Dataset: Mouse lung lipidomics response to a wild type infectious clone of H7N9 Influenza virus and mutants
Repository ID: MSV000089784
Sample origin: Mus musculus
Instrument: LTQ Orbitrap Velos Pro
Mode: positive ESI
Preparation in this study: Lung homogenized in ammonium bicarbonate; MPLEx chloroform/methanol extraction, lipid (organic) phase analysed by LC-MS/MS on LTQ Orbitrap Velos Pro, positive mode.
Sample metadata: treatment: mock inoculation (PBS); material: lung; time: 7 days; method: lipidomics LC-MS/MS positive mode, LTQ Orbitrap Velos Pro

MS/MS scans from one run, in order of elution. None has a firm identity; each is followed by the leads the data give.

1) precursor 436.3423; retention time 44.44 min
{97.066, 61} "C6H9O+"
{98.984, 649}
{100.112, 999}
{102.138, 50}
{108.890, 57}
{109.101, 126} "C8H13+"
{119.972, 74}
{121.102, 64} "C9H13+"
{139.836, 57}
{149.023, 464} "C8H5O3+"
{167.001, 165}
{210.950, 126}
{215.789, 57}
{251.050, 119}
Annotation: Best ion formula, uncertain: C26H46NO4+. Another ion of the same compound would help confirm this.

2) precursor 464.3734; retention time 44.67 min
{97.065, 443} "C6H9O+"
{97.904, 309}
{100.112, 430}
{113.060, 546} "C6H9O2+"
{113.096, 433} "C7H13O+"
{123.081, 384} "C8H11O+"
{149.024, 999} "C8H5O3+"
{150.027, 298}
{156.175, 834} "C10H22N+"
{171.138, 340} "C10H19O2+"
{261.963, 289}
{264.268, 521} "C18H34N+"
{392.292, 303} "C24H40O4+•"
{464.373, 481} "C28H50NO4+ precursor"
Annotation: Best ion formula, uncertain: C28H50NO4+.

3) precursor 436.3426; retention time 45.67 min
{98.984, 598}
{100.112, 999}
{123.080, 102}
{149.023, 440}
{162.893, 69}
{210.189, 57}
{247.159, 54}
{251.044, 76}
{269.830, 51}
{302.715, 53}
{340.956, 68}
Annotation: Small ions: 123.080 C8H11O+, 100.112 C6H14N+. Formula: undetermined. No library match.

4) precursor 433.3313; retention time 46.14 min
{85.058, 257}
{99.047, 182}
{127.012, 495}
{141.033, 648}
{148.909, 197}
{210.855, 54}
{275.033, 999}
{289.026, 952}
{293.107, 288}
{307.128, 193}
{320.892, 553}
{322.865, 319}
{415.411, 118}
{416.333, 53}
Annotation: Best ion formula, uncertain: C27H45O4+. Some main peaks are unassigned, so the spectrum may be mixed.

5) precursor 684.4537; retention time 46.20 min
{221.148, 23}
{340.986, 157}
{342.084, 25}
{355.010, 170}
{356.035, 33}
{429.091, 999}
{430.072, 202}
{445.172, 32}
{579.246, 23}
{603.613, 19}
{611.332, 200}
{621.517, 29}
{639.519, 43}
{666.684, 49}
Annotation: Likely siloxane background ion. A better scan would help confirm this.

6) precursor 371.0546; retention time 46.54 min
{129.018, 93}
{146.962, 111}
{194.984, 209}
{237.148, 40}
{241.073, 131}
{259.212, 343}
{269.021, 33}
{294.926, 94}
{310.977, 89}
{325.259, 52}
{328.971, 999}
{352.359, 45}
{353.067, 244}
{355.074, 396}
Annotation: Likely metal adduct ion. A better scan would help confirm this.

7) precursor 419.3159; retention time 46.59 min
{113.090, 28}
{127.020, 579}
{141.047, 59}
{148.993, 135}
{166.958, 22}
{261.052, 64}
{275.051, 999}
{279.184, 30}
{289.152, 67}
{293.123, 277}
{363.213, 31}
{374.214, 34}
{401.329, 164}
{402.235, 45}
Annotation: Best ion formula, uncertain: C26H43O4+. A better scan would help confirm this. Some main peaks are unassigned, so the spectrum may be mixed.

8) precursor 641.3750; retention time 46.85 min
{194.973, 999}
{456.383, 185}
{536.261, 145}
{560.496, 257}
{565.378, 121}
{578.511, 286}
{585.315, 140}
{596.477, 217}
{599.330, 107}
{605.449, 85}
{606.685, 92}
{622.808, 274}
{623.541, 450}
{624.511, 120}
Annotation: Neutral losses: C3H6 to 599.330, C4H8 to 585.315. Formula: undetermined. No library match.

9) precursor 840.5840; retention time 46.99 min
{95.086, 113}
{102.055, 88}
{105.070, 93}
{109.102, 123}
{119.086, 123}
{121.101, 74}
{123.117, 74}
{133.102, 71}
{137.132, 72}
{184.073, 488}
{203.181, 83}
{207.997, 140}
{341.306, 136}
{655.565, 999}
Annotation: Small ions: 137.132 C10H17+, 133.102 C10H13+, 123.117 C9H15+, 121.101 C9H13+, 119.086 C9H11+, 109.102 C8H13+, 105.070 C8H9+, 102.055 C4H8NO2+, 95.086 C7H11+. Formula: undetermined. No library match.

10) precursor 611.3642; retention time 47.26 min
{356.071, 10}
{443.177, 140} "C28H28O3P+"
{499.240, 999} "C32H36O3P+"
{555.302, 200} "C36H44O3P+"
{611.365, 12} "C40H52O3P+ precursor"
Annotation: Best ion formula, uncertain: C40H52O3P+. Likely class: Benzene and substituted derivatives.
Possible structures for C40H51O3P [M+H]+ (probability): CC(C)(C)c1ccc(OP(Oc2ccc(-c3ccccc3)cc2)Oc2ccc(C(C)(C)C)cc2C(C)(C)C)c(C(C)(C)C)c1 (in silico) 0.10; other 0.90

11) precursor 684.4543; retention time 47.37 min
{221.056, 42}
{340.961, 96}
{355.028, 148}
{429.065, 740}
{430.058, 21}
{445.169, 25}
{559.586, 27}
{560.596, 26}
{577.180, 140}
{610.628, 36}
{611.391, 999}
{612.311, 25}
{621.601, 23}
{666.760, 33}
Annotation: Likely siloxane background ion. A better scan would help confirm this.

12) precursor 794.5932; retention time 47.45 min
{95.086, 66} "C7H11+"
{97.102, 29}
{109.101, 52} "C8H13+"
{123.117, 26}
{184.074, 43} "C5H15NO4P+"
{198.974, 307}
{216.985, 29}
{239.237, 44} "C16H31O+"
{247.243, 21}
{265.253, 76} "C18H33O+"
{313.274, 72} "C19H37O3+"
{339.290, 88} "C21H39O3+"
{515.275, 19}
{577.519, 999} "C37H69O4+"
Annotation: Best ion formula, uncertain: C42H85NO10P+.

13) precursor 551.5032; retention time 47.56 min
{123.049, 94}
{125.080, 52}
{137.008, 62}
{151.073, 42}
{165.085, 47}
{221.129, 106}
{239.164, 999} "C14H23O3+"
{270.293, 60}
{271.164, 52}
{297.287, 24}
{350.268, 102}
{351.278, 288}
{533.402, 104}
{534.346, 34}
Annotation: Composition C35H67O4+; not identified further. A better scan would help confirm this.

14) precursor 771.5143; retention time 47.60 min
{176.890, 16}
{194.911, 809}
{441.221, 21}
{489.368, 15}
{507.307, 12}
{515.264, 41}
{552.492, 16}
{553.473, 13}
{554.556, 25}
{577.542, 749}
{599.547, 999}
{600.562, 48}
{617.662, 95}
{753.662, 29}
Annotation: Best ion formula, uncertain: C40H77NaO10P+. Another ion of the same compound would help confirm this.

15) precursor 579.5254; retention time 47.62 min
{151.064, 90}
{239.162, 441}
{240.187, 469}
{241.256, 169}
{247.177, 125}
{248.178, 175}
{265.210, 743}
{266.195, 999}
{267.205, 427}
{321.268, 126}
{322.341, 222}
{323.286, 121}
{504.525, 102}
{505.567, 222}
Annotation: Formula: undetermined. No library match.

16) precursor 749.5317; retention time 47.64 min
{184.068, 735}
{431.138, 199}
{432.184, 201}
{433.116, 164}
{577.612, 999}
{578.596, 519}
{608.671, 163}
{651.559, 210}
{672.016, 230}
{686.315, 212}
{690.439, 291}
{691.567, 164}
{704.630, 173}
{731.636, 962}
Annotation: Best ion formula, uncertain: C40H78O10P+. Some main peaks are unassigned, so the spectrum may be mixed.

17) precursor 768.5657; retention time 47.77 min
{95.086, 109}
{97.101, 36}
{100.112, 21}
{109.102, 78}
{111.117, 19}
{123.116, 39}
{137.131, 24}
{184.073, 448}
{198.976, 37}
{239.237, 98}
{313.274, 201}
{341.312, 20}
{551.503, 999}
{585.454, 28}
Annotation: Small ions: 109.102 C8H13+, 95.086 C7H11+. Formula: undetermined. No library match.

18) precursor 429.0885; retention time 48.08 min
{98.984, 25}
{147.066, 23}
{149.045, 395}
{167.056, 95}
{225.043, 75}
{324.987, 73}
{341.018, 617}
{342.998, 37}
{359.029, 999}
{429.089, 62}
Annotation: Likely siloxane background ion.

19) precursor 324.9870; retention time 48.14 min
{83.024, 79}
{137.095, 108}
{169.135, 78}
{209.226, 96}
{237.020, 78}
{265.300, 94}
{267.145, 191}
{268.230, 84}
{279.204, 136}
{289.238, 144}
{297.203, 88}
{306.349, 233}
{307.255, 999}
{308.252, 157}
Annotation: Small ions: 83.024 C3H3N2O+. Formula: undetermined. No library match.

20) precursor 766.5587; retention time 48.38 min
{184.016, 154} "C7H7NO3P+"
{375.195, 124}
{403.450, 205}
{409.793, 56}
{506.531, 48} "C34H68NO+"
{549.594, 92}
{597.620, 146} "C39H81O3+"
{625.578, 999} "C39H77O5+"
{626.558, 106}
{685.735, 147}
{703.742, 131}
{721.557, 65}
{748.462, 256}
{749.616, 113}
Annotation: C40H81NO10P+; most likely C40H77O10P as [M+NH4]+. No structure assigned.

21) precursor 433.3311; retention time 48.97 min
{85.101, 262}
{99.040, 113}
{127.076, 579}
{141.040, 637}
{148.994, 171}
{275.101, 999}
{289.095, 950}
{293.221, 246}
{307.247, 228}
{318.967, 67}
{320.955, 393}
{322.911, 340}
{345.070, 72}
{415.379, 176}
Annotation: Best ion formula, uncertain: C27H45O4+. Some main peaks are unassigned, so the spectrum may be mixed.

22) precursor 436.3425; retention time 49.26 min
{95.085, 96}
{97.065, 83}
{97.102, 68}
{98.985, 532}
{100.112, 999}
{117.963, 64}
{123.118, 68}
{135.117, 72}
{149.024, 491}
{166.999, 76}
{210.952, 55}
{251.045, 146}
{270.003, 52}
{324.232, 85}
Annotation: Small ions: 135.117 C10H15+, 123.118 C9H15+, 100.112 C6H14N+, 97.102 C7H13+, 97.065 C6H9O+, 95.085 C7H11+. Formula: undetermined. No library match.

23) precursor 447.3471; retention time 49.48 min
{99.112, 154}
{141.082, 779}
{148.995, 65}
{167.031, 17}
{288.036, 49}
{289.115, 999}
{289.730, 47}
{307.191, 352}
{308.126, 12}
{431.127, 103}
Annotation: Best ion formula, uncertain: C28H47O4+. Some main peaks are unassigned, so the spectrum may be mixed.

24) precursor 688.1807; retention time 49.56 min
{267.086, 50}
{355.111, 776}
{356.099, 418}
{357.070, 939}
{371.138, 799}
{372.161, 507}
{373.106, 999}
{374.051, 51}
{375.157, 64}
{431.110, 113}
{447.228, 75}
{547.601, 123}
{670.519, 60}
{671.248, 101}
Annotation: Likely siloxane background ion. A better scan would help confirm this.

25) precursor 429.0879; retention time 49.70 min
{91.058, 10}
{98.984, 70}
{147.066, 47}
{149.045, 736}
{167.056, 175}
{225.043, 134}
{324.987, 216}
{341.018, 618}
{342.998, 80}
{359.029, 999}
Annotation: Likely siloxane background ion.

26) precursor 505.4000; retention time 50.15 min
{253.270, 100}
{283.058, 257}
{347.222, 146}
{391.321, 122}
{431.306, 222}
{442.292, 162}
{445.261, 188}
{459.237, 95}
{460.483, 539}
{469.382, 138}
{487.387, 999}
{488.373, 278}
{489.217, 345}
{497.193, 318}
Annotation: Best ion formula, uncertain: C30H53N2O4+.

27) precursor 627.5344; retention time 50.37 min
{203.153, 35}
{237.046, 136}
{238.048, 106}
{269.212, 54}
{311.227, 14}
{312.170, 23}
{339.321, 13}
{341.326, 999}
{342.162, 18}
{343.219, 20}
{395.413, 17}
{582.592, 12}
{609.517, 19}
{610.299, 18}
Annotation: Best ion formula, uncertain: C39H72NaO4+. Another ion of the same compound would help confirm this. Some main peaks are unassigned, so the spectrum may be mixed.

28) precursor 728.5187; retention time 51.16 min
{95.086, 19}
{109.101, 14}
{123.117, 10}
{146.982, 999} "C2H5NaO4P+"
{184.074, 25}
{211.206, 24}
{239.237, 21}
{413.207, 37}
{441.238, 25}
{523.472, 484}
{545.455, 564}
{669.447, 195} "C35H67NaO8P+"
{728.521, 71} "C38H76NNaO8P+ precursor"
Annotation: C38H76NNaO8P+; most likely C38H76NO8P as [M+Na]+. No structure assigned.

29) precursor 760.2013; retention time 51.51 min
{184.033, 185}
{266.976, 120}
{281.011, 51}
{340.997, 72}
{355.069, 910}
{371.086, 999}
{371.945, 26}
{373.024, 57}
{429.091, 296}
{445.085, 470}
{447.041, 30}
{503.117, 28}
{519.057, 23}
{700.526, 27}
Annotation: Likely siloxane background ion.
